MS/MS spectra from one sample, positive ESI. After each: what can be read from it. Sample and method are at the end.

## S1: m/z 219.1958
89.0598 (999), 101.0962 (310, C6H13O+ (piece *CCOCCCC)), 107.0704 (203, C4H11O3+ (C8H16 lost)), 83.0857 (124, C6H11+ (C6H16O3 lost)), 145.1224 (81, C8H17O2+ (piece *CCOCCOCCCC)), 163.1330 (63, C8H19O3+ (piece *OCCOCCOCCCC))
Assignment: Likely 1-[2-(2-butoxyethoxy)ethoxy]butane, CCCCOCCOCCOCCCC (C12H26O3, [M+H]+). Class: Organooxygen compounds. tR 9.9 min.
Candidates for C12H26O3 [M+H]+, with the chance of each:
  1-[2-(2-butoxyethoxy)ethoxy]butane, CCCCOCCOCCOCCCC (0.71)
  something else (0.29)

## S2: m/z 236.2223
89.0599 (999), 101.0963 (366, C6H13O+ (piece *CCOCCCC)), 219.1959 (330, C12H27O3+ (NH3 lost)), 145.1225 (304), 107.0704 (234, C4H11O3+ (C8H19N lost)), 163.1331 (205, C8H19O3+ (piece *OCCOCCOCCCC)), 83.0858 (132, C6H11+ (C6H19NO3 lost))
Assignment: Likely 1-[2-(2-butoxyethoxy)ethoxy]butane, CCCCOCCOCCOCCCC (C12H26O3, [M+NH4]+). tR 9.9 min.
Candidates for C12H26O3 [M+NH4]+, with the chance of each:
  1-[2-(2-butoxyethoxy)ethoxy]butane, CCCCOCCOCCOCCCC (0.80)
  something else (0.20)

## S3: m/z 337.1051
337.1053 (999, C18H18NaO5+ (precursor)), 121.1016 (246, C9H13+), 109.1014 (242, C8H13+), 277.1797 (241), 171.1172 (232, C13H15+ (C5H3NaO5 lost)), 107.0858 (230, C8H11+), 157.1013 (229, C12H13+ (C6H5NaO5 lost)), 133.1017 (224, C10H13+), 245.1545 (222), 119.0856 (220, C9H11+), 305.1745 (216), 95.0857 (209, C7H11+), 175.1123 (198, C12H15O+ (C6H3NaO4 lost)), 199.1113 (196, C14H15O+ (C4H3NaO4 lost)), 185.1332 (192, C14H17+ (C4HNaO5 lost)), 217.1226 (190, C14H17O2+ (C4HNaO3 lost)), 259.1349 (189), 159.1174 (180, C12H15+ (C6H3NaO5 lost)), 147.1169 (179, C11H15+ (C7H3NaO5 lost)), 145.1019 (177, C11H13+ (C7H5NaO5 lost)), 105.0701 (171, C8H9+), 161.0965 (170, C11H13O+ (C7H5NaO4 lost))
Assignment: Tentative composition C18H18NaO5+. This scan alone may not settle the call. tR 10.0 min.

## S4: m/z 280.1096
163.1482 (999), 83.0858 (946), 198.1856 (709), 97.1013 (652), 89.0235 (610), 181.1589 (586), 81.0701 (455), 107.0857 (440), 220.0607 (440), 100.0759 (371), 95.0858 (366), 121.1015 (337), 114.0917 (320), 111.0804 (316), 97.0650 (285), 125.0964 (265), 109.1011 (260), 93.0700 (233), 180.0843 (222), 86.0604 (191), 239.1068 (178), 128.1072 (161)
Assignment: Low-mass fragments fit 163.1482 C12H19+, 128.1072 C7H14NO+, 125.0964 C8H13O+, 121.1015 C9H13+, 114.0917 C6H12NO+, 111.0804 C7H11O+, 109.1011 C8H13+, 107.0857 C8H11+, 100.0759 C5H10NO+, 97.1013 C7H13+, 97.0650 C6H9O+, 95.0858 C7H11+, 93.0700 C7H9+, 86.0604 C4H8NO+, 83.0858 C6H11+, 81.0701 C6H9+. tR 10.0 min.

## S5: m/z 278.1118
278.1122 (999, C12H25BrNO+ (precursor)), 163.1484 (435), 83.0858 (359, C6H11+ (C6H14BrNO lost)), 97.1013 (297, C7H13+ (C5H12BrNO lost)), 198.1855 (261, C12H24NO+ (HBr lost)), 81.0702 (186, C6H9+ (C6H16BrNO lost)), 181.1587 (174), 107.0856 (173, C8H11+ (C4H14BrNO lost)), 111.0805 (166, C7H11O+ (C5H14BrN lost)), 100.0758 (148, C5H10NO+ (C7H15Br lost)), 95.0857 (143, C7H11+ (C5H14BrNO lost)), 121.1014 (120, C9H13+ (C3H12BrNO lost)), 97.0651 (114, C6H9O+ (C6H16BrN lost)), 89.0600 (105), 93.0700 (86, C7H9+ (C5H16BrNO lost)), 109.1013 (84, C8H13+ (C4H12BrNO lost)), 86.0603 (83, C4H8NO+ (C8H17Br lost)), 114.0915 (82, C6H12NO+ (C6H13Br lost)), 123.1168 (65, C9H15+ (C3H10BrNO lost)), 125.0961 (65, C8H13O+ (C4H12BrN lost)), 260.1705 (60), 218.1261 (58)
Assignment: Tentative composition C12H25BrNO+. tR 10.0 min.
Candidates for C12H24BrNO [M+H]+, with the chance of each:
  12-bromododecanamide, NC(=O)CCCCCCCCCCCBr (0.37)
  something else (0.63)

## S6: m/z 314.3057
296.2953 (999, C19H38NO+ (H2O lost)), 314.3071 (379, C19H40NO2+ (precursor)), 86.0602 (223, C4H8NO+), 100.0758 (80, C5H10NO+)
Assignment: Tentatively the lipid SPB 19:1;O2 (C19H39NO2, [M+H]+). tR 10.0 min.

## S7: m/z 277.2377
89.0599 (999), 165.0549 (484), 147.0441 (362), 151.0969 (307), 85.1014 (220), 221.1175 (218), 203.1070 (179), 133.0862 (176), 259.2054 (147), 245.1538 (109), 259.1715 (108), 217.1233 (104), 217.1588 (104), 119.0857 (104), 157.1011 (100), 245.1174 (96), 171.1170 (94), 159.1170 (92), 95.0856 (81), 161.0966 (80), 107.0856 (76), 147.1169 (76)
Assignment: Ion formula C15H33O4+; adduct and structure open. This scan alone may not settle the call. tR 10.1 min.

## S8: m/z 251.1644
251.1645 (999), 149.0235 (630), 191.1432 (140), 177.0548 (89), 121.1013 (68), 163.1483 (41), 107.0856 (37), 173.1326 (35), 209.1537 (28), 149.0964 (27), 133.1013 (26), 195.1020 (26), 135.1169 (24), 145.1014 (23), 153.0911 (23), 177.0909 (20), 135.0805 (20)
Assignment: Likely formula C15H22O3 ([M+H]+, ion C15H23O3+). tR 10.1 min.

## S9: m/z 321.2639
219.1382 (999), 89.0599 (979), 191.1433 (473), 303.1969 (359), 133.0861 (349), 119.0859 (328, C9H11+), 109.1013 (309, C8H13+), 121.1012 (306, C9H13+), 107.0858 (295, C8H11+), 159.1176 (286, C12H15+ (C5H22O5 lost)), 173.1326 (275, C13H17+ (C4H20O5 lost)), 289.1805 (266), 135.1172 (259, C10H15+ (C7H22O5 lost)), 243.1741 (251), 285.1861 (247), 145.1015 (246, C11H13+ (C6H24O5 lost)), 95.0857 (242, C7H11+), 97.0286 (242, C5H5O2+), 133.1013 (241, C10H13+ (C7H24O5 lost)), 173.0970 (231), 201.1277 (222), 303.2339 (216)
Assignment: Likely formula C17H36O5 ([M+H]+, ion C17H37O5+). This scan alone may not settle the call. tR 10.1 min.
Candidates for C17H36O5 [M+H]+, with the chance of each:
  2-[2-[2-(2-nonoxyethoxy)ethoxy]ethoxy]ethanol, CCCCCCCCCOCCOCCOCCOCCO (0.24)
  something else (0.76)

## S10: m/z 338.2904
89.0599 (999), 91.0544 (557, C7H7+), 133.0862 (475), 321.2652 (387), 195.1229 (352, C8H19O5+ (C9H21N lost)), 85.1013 (140, C6H13+), 177.1119 (128), 261.1489 (126), 246.1988 (109), 321.2059 (104), 159.1165 (101, C12H15+ (C5H25NO5 lost)), 289.1801 (99), 107.0858 (96, C8H11+), 133.1014 (93, C10H13+), 109.1013 (90, C8H13+), 321.1720 (87), 121.1013 (80, C9H13+), 297.1453 (80), 275.1998 (80), 303.1954 (78), 95.0856 (77, C7H11+), 289.1456 (70)
Assignment: Tentatively 2-[2-[2-(2-nonoxyethoxy)ethoxy]ethoxy]ethanol, CCCCCCCCCOCCOCCOCCOCCO or a related isomer (C17H36O5, [M+NH4]+). tR 10.1 min.
Candidates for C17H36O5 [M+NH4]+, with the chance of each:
  2-[2-[2-(2-nonoxyethoxy)ethoxy]ethoxy]ethanol, CCCCCCCCCOCCOCCOCCOCCO (0.34)
  something else (0.66)

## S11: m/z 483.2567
483.2586 (999, C23H40NaO9+ (precursor)), 286.2464 (130), 311.2587 (109, C19H35O3+ (C4H5NaO6 lost)), 285.2423 (64, C17H33O3+ (C6H7NaO6 lost)), 95.0858 (45, C7H11+), 212.2089 (37), 109.1012 (33, C8H13+), 107.0854 (33, C8H11+), 81.0702 (31, C6H9+), 93.0701 (27, C7H9+), 211.2067 (24, C14H27O+), 121.1015 (24, C9H13+), 123.1173 (23, C9H15+), 225.1108 (22, C10H18NaO4+), 83.0859 (22, C6H11+), 133.1017 (21, C10H13+), 123.0808 (20, C8H11O+), 157.1016 (17, C12H13+), 119.0858 (17, C9H11+), 281.1373 (17, C13H22NaO5+), 173.0975 (17), 171.1165 (16, C13H15+)
Assignment: Tentative composition C23H40NaO9+. tR 10.1 min.

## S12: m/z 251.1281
149.0235 (999, C8H5O3+ (C6H14O lost)), 177.0548 (148, C10H9O3+ (C4H10O lost)), 191.1432 (35)
Assignment: Likely formula C14H18O4 ([M+H]+, ion C14H19O4+). tR 10.1 min.
Candidates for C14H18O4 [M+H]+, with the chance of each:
  2-O-butyl 1-O-ethyl benzene-1,2-dicarboxylate, CCCCOC(=O)c1ccccc1C(=O)OCC (0.30)
  1-O-ethyl 2-O-(2-methylpropyl) benzene-1,2-dicarboxylate, CCOC(=O)c1ccccc1C(=O)OCC(C)C (0.04)
  something else (0.66)

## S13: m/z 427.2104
427.2088 (999, C23H32NaO6+ (precursor)), 107.0858 (129, C8H11+), 145.1011 (109, C11H13+), 119.0856 (100, C9H11+), 133.1010 (98, C10H13+), 95.0855 (96, C7H11+), 157.1010 (89, C12H13+), 93.0698 (87, C7H9+), 121.1013 (86, C9H13+), 171.1169 (81, C13H15+), 159.1165 (81, C12H15+), 81.0703 (77, C6H9+), 173.0957 (73, C12H13O+), 109.0646 (72, C7H9O+), 159.0804 (71, C11H11O+), 105.0698 (71, C8H9+), 149.0966 (71, C10H13O+), 175.1120 (70, C12H15O+), 97.0649 (70, C6H9O+), 352.9776 (68), 199.1120 (65, C14H15O+), 181.1014 (64, C14H13+)
Assignment: Tentative composition C23H32NaO6+. Another ion of the same compound would help confirm this. tR 10.1 min.

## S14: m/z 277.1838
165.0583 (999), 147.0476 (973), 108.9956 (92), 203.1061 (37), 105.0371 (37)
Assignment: Candidate ion formulas, none certain: C14H29O3S+ 0.40. tR 10.1 min.

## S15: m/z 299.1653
299.1652 (999, C19H23O3+ (precursor)), 187.0403 (495, C11H7O3+ (C8H16 lost)), 243.0661 (371), 249.1852 (313), 267.1965 (254), 105.0337 (200, C7H5O+ (C12H18O2 lost)), 95.0856 (189, C7H11+), 239.1436 (183, C17H19O+ (C2H4O2 lost)), 81.0701 (164, C6H9+), 215.0703 (152, C13H11O3+ (C6H12 lost)), 109.1014 (146, C8H13+ (C11H10O3 lost)), 107.0859 (140, C8H11+ (C11H12O3 lost)), 243.1025 (136, C15H15O3+ (C4H8 lost)), 282.2792 (134), 121.1013 (134, C9H13+ (C10H10O3 lost)), 267.1385 (126, C18H19O2+ (CH4O lost)), 95.0493 (120, C6H7O+), 147.1171 (113, C11H15+ (C8H8O3 lost)), 93.0701 (110, C7H9+), 197.1333 (110, C15H17+ (C4H6O3 lost)), 119.0856 (109, C9H11+ (C10H12O3 lost)), 85.0651 (105, C5H9O+)
Assignment: Tentative composition C19H23O3+. tR 10.2 min.

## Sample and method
Source given for the study: environmental samples
Mass spectrometer: Q Exactive
Study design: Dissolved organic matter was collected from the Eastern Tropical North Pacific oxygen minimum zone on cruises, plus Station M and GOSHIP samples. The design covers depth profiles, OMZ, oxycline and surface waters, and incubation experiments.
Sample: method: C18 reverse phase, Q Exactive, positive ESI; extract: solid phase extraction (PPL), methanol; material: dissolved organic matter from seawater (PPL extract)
Title: Lab ETNP 2017 and 2018
Repository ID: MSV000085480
